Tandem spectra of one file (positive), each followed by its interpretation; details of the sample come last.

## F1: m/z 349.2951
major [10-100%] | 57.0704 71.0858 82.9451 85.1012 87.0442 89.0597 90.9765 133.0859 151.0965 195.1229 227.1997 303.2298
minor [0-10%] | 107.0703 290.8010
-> [M+H]+ of C19H40O5; a weak lead is 2-[2-[2-(2-undecoxyethoxy)ethoxy]ethoxy]ethanol, CCCCCCCCCCCOCCOCCOCCOCCO or something close to it. Likely class: Organooxygen compounds. Confidence 0.69. RT 4.4 min.
Candidates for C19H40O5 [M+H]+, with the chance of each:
- 2-[2-[2-(2-undecoxyethoxy)ethoxy]ethoxy]ethanol, CCCCCCCCCCCOCCOCCOCCOCCO: 0.69
- not listed: 0.31

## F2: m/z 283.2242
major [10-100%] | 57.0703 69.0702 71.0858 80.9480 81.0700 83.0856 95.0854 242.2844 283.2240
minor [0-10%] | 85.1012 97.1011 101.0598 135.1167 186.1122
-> Fragments with one fitting formula: 85.1012 C6H13+, 83.0856 C6H11+, 81.0700 C6H9+, 71.0858 C5H11+, 69.0702 C5H9+, 57.0703 C4H9+. RT 4.4 min.

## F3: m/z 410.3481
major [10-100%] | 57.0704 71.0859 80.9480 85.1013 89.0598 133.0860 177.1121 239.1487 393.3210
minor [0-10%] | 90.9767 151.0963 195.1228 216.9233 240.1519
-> Precursor loses NH3 to 393.3210. [M+NH4]+ of C21H44O6; a weak lead is 2-[2-[2-[2-(2-undecoxyethoxy)ethoxy]ethoxy]ethoxy]ethanol, CCCCCCCCCCCOCCOCCOCCOCCOCCO or something close to it. Confidence 0.64. RT 4.4 min.
Candidates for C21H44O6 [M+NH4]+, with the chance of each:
- 2-[2-[2-[2-(2-undecoxyethoxy)ethoxy]ethoxy]ethoxy]ethanol, CCCCCCCCCCCOCCOCCOCCOCCOCCO: 0.64
- CC(C)CCCCCCCCOCCOCCOCCOCCOCCO: 0.05
- not listed: 0.31

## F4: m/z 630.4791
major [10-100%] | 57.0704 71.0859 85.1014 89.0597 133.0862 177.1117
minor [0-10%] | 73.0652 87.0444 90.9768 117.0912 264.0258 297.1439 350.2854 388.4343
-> Main product ions: 133.0862 C6H13O3+, 89.0597 C4H9O2+. [M+NH4]+ of C31H64O11; a weak lead is CCCCCCCCCCCOCCOCCOCCOCCOCCOCCOCCOCCOCCOCCO or something close to it. Likely class: Organooxygen compounds. Confidence 0.60. RT 4.3 min.
Candidates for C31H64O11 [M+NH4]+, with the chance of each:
- CCCCCCCCCCCOCCOCCOCCOCCOCCOCCOCCOCCOCCOCCO: 0.60
- not listed: 0.40

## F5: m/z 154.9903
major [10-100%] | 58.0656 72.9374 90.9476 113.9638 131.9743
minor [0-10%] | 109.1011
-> Likely inorganic or metal-containing ion. Confidence 0.80. RT 4.3 min.

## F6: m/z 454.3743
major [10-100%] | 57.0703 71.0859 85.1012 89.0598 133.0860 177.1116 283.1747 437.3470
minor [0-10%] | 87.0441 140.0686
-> Precursor loses NH3 to 437.3470. [M+NH4]+ of C23H48O7; a weak lead is CCCCCCCCCCCOCCOCCOCCOCCOCCOCCO or something close to it. Likely class: Organooxygen compounds. Confidence 0.67. RT 4.4 min.
Candidates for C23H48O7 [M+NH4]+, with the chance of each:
- CCCCCCCCCCCOCCOCCOCCOCCOCCOCCO: 0.67
- not listed: 0.33

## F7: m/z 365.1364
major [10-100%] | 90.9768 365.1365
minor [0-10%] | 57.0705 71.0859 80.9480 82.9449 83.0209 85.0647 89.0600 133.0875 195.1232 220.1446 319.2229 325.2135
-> Composition C20H22NaO5+; not identified further. This scan alone may not settle the call. RT 4.3 min.

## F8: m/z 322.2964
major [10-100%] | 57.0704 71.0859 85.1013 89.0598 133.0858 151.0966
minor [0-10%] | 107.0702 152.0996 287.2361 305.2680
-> Main product ions: 151.0966 C6H15O4+, 85.1013 C6H13+, 71.0859 C5H11+, 57.0704 C4H9+. [M+NH4]+ of C17H36O4; probably 2-[2-(2-undecoxyethoxy)ethoxy]ethanol, CCCCCCCCCCCOCCOCCOCCO or a near isomer. Confidence 0.72. RT 4.4 min.
Candidates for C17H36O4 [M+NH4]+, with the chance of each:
- 2-[2-(2-undecoxyethoxy)ethoxy]ethanol, CCCCCCCCCCCOCCOCCOCCO: 0.72
- not listed: 0.28

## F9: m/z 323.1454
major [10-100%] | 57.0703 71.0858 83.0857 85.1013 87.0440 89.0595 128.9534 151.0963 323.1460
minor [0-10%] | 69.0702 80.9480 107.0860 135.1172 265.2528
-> Fragments with one fitting formula: 135.1172 C10H15+, 89.0595 C4H9O2+, 87.0440 C4H7O2+, 85.1013 C6H13+, 83.0857 C6H11+, 71.0858 C5H11+, 69.0702 C5H9+, 57.0703 C4H9+. Possible markers: 89.0595 (polyethylene glycol unit). RT 4.4 min.

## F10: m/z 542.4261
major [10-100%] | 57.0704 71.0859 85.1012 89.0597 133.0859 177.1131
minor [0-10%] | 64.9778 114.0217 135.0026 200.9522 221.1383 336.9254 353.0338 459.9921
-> [M+NH4]+ of C27H56O9; a weak lead is CCCCCCCCCCCOCCOCCOCCOCCOCCOCCOCCOCCO or something close to it. Confidence 0.59. RT 4.4 min.
Candidates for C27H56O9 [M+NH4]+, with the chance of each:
- CCCCCCCCCCCOCCOCCOCCOCCOCCOCCOCCOCCO: 0.59
- not listed: 0.41

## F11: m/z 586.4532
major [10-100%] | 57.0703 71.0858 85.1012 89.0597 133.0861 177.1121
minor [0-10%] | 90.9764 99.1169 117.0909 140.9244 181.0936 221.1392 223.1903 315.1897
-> [M+NH4]+ of C29H60O10; a weak lead is CCCCCCCCCCCOCCOCCOCCOCCOCCOCCOCCOCCOCCO or something close to it. Likely class: Organooxygen compounds. Confidence 0.52. RT 4.3 min.
Candidates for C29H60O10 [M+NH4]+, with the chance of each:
- CCCCCCCCCCCOCCOCCOCCOCCOCCOCCOCCOCCOCCO: 0.52
- not listed: 0.48

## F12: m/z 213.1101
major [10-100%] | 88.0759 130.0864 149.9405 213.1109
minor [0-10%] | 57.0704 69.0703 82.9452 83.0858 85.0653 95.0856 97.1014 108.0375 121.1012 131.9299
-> Likely inorganic or metal-containing ion. This scan alone may not settle the call. Confidence 0.78. RT 4.3 min.

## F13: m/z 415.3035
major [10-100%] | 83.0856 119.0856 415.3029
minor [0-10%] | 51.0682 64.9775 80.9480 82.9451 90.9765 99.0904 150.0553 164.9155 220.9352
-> Composition C21H44NaO6+; not identified further. This ion alone may not settle the call. RT 4.4 min.

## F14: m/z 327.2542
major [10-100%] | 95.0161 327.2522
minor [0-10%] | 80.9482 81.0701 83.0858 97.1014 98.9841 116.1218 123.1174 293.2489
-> Ion formula probably C19H35O4+. This scan alone may not settle the call. RT 4.3 min.

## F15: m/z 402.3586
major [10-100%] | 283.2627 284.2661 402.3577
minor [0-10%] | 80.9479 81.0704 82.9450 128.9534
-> Ion formula probably C23H48NO4+. Confidence 0.76. RT 4.3 min.
Candidates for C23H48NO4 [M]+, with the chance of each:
- 2-hexadecanoyloxyethyl-bis(2-hydroxyethyl)-methylazanium, CCCCCCCCCCCCCCCC(=O)OCC[N+](C)(CCO)CCO: 0.30
- not listed: 0.70

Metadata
Species: Homo sapiens
Instrument: Q Exactive
Method: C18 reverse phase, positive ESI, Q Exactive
Run type: standard
Extract: ethanol-water (9:1)
